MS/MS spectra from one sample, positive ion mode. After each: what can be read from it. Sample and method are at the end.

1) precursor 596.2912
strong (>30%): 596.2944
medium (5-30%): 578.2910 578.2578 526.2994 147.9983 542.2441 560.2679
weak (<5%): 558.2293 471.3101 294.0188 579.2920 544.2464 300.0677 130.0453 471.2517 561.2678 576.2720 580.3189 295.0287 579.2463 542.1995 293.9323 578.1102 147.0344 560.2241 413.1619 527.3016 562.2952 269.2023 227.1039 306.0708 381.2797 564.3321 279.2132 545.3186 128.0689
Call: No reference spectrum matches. No formula scored well. Neutral losses: 2 H2O to 560.2679. RT = 294 s

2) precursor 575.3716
strong (>30%): 504.3132 [C29H46NO4S+ loss of H9NO3] 379.2977 505.3128 [C28H45N2O4S+ loss of CH10O3] 522.3215 [C29H48NO5S+ loss of 2 H2O + NH3]
medium (5-30%): 255.2138 [C16H31S+] 250.1062 [C13H16NO4+] 253.1915 [C14H25N2O2+] 126.0153 502.2911 227.1767 [C12H23N2O2+] 145.0980 [C6H13N2O2+] 147.9996 281.2242 241.1941 [C18H25+] 455.3181 199.1455 [C10H19N2O2+] 159.1146 380.2939 213.1623 [C16H21+] 377.2776 [C22H37N2O3+ loss of C7H18O4S] 248.0951 [C10H18NO4S+] 520.2996 395.2982 147.1111 [C6H15N2O2+] 125.0918 171.1150 [C13H15+] 251.1797 238.0665 523.3198 [C28H47N2O5S+ loss of CH8O2] 231.1739 [C16H23O+] 269.1892 [C19H25O+] 560.2612 220.0579 361.2884 397.3081 187.1458
Call: Ion formula probably C29H55N2O7S+. RT = 295 s.
Chance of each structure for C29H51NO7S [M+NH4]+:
- CC(CCCC(C)C1CCC2C3C(O)CC4CC(O)CCC4(C)C3CC(O)C12C)C(=O)NCCS(=O)(=O)O (34%)
- none of these (66%)

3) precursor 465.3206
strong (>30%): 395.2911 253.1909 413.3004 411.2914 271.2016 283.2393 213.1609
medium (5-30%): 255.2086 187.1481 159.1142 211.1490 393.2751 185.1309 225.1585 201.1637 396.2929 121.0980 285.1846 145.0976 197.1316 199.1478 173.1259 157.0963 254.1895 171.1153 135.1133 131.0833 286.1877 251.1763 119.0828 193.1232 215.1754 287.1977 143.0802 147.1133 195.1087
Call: Ion formula probably C27H45O6+. Some main peaks are unassigned, so the spectrum may be mixed. RT = 297 s

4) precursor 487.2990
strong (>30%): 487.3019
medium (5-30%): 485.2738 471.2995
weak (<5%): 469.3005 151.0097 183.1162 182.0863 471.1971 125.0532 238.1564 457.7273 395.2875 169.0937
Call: Ion formula probably C27H44NaO6+. Another ion of the same compound would help confirm this. RT = 298 s

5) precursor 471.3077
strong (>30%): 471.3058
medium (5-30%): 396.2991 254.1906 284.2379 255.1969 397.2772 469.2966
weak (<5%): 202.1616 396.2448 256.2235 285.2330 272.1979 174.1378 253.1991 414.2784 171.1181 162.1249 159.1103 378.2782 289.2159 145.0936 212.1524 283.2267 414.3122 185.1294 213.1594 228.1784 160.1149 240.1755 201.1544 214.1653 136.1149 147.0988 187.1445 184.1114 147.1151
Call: The ion is C27H44NaO5+. Another ion of the same compound would help confirm this. RT = 298 s

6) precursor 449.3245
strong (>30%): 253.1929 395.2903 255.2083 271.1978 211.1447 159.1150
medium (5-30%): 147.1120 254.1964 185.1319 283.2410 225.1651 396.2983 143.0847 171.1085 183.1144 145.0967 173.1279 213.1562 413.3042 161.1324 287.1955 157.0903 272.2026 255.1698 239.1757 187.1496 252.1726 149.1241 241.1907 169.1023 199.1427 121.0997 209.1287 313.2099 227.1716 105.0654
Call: The ion is C27H45O5+. A better scan would help confirm this. Some main peaks are unassigned, so the spectrum may be mixed. RT = 299 s

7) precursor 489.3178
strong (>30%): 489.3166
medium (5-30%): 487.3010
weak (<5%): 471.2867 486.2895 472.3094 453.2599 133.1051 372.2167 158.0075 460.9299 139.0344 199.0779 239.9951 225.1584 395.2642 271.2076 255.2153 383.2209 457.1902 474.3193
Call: The ion is C27H46NaO6+. A better scan would help confirm this. RT = 300 s

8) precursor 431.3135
strong (>30%): 255.2082 [C19H27+ loss of C8H16O4]
medium (5-30%): 253.1939 [C19H25+ loss of C8H18O4] 256.2139 395.2906 [C27H39O2+ loss of 2 H2O] 101.0551 161.1312 [C12H17+] 199.1452 159.1147 201.1617 [C15H21+] 285.2528 147.1136 173.1295 213.1594 145.0926 187.1441 105.0645 413.3048 [C27H41O3+ loss of H2O] 185.1295 175.1439 227.1793 [C17H23+] 411.2816 254.1994 396.2978 107.0782 225.1610 171.1115 133.0969 163.1458 121.0963 149.1305
weak (<5%): 129.0481 239.1800 [C18H23+ loss of C9H20O4] 412.2950 135.1120 281.2278 [C21H29+ loss of C6H14O4] 215.1726
Call: The ion is C27H43O4+. A better scan would help confirm this. RT = 301 s

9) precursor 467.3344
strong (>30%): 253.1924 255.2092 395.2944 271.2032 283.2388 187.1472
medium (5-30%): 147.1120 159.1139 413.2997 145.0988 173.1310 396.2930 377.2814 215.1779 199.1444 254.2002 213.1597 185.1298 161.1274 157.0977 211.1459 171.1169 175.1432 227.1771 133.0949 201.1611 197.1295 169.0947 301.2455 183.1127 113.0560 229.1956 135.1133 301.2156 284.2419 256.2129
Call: The ion is C27H47O6+. A better scan would help confirm this. Some main peaks are unassigned, so the spectrum may be mixed. RT = 303 s

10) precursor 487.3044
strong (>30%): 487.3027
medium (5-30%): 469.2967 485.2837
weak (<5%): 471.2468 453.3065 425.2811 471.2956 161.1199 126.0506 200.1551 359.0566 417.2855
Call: The ion is C29H43O6+. A better scan would help confirm this. RT = 303 s

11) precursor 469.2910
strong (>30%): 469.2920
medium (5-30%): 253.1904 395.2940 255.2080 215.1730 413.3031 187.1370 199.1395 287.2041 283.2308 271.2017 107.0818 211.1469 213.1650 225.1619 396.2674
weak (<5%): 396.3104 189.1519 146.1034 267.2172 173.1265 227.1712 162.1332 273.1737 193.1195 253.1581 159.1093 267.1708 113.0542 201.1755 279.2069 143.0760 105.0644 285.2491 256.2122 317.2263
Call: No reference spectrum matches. No formula scored well. Neutral losses: C2H2O3 to 395.2940. Fragments with one fitting formula: 105.0644 C3H9N2O2+. RT = 306 s

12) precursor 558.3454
strong (>30%): 504.3135 [C29H46NO4S+ loss of 3 H2O] 379.2982 [C27H39O+ loss of C2H13NO6S] 126.0182 [C5H4NO3+] 255.2088 [C19H27+] 397.3067 [C27H41O2+ loss of C2H11NO5S]
medium (5-30%): 505.3152 248.0901 [C13H14NO4+] 220.0632 [C8H14NO4S+] 145.0967 241.1976 [C15H29S+] 250.1116 [C10H20NO4S+] 238.0721 213.1614 [C16H21+] 159.1143 398.3148 380.3054 201.1617 [C15H21+] 185.1304 [C14H17+] 227.1777 [C17H23+] 173.1314 [C13H17+] 253.1962 269.1869 148.0018 256.2146 161.1273 257.2216 175.1428 361.2921 469.2923 351.3059 95.0744 215.1699 187.1460 [C14H19+] 506.3162 121.0969 199.1467 [C15H19+]
Call: Tentatively CC(CCCC(C)C1CCC2C3C(O)CC4CC(O)CCC4(C)C3CC(O)C12C)C(=O)NCCS(=O)(=O)O or a related isomer (C29H51NO7S, [M+H]+). Likely class: Steroids and steroid derivatives. RT = 307 s.
Chance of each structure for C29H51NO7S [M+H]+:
- CC(CCC(O)C(C)C1CCC2C3CCC4CC(O)CCC4(C)C3CC(O)C12C)C(=O)NCCS(=O)(=O)O (in silico) (6%)
- CC(CCC(O)C(C)C1CCC2C3C(O)CC4CC(O)CCC4(C)C3CCC12C)C(=O)NCCS(=O)(=O)O (in silico) (4%)
- CC(CCCC(C)C1CCC2C3C(O)CC4CC(O)CCC4(C)C3CC(O)C12C)C(=O)NCCS(=O)(=O)O (3%)
- none of these (87%)

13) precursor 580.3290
strong (>30%): 455.3145
medium (5-30%): 456.3155 148.0000 [C5H3NNaO3+] 526.3013
weak (<5%): 295.2256 544.2856 483.3519 [C28H51O4S+ loss of CNNaO3] 526.2443 527.2626 471.3170 542.2850 457.3230 473.3163 562.2832 545.3345 185.1121 369.2786 276.1327 255.2114 497.3346 527.3055 254.2022 419.2770 474.3199 169.1101 438.3011 469.2969 132.0101 377.2695 151.0885 453.2881 485.2733 208.0447 253.1856 171.1220 354.0063
Call: C29H51NNaO7S+; most likely C29H51NO7S as [M+Na]+. No structure assigned. Likely class: Steroids and steroid derivatives. RT = 309 s.
Chance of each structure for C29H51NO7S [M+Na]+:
- CC(CCCC(C)C1CCC2C3C(O)CC4CC(O)CCC4(C)C3CC(O)C12C)C(=O)NCCS(=O)(=O)O (6%)
- CC(CCCC(C)C1C(O)CC2C3C(O)CC4CC(O)CCC4(C)C3CCC21C)C(=O)NCCS(=O)(=O)O (in silico) (4%)
- CC(CCC(O)C(C)C1CCC2C3CCC4CC(O)CCC4(C)C3CC(O)C12C)C(=O)NCCS(=O)(=O)O (in silico) (3%)
- none of these (87%)

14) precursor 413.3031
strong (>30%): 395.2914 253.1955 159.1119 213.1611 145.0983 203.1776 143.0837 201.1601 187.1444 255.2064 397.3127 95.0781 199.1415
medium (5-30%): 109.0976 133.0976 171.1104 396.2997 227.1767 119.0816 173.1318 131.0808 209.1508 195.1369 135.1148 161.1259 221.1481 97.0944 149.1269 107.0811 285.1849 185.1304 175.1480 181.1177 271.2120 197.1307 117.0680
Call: Ion formula probably C27H41O3+. Some main peaks are unassigned, so the spectrum may be mixed. RT = 316 s

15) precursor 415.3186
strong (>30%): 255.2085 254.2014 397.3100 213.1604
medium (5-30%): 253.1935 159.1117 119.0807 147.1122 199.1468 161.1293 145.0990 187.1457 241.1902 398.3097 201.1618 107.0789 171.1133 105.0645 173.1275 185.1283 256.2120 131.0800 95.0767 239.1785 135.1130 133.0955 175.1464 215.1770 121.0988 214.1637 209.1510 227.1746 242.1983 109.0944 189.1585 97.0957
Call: The ion is C27H43O3+. A better scan would help confirm this. Some main peaks are unassigned, so the spectrum may be mixed. RT = 327 s

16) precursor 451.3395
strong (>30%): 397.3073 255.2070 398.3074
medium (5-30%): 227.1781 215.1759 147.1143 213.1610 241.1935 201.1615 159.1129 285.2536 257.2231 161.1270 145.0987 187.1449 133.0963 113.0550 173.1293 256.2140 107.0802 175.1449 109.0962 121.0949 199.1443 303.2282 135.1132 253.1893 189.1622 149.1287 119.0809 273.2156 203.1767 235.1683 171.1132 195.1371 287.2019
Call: The ion is C27H47O5+. A better scan would help confirm this. Some main peaks are unassigned, so the spectrum may be mixed. RT = 335 s

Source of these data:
Source given for the study: animalia
Instrument: maXis
Preparation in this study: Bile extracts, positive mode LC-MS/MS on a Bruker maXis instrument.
Material: bile
Method: positive mode LC-MS/MS, maXis
Project: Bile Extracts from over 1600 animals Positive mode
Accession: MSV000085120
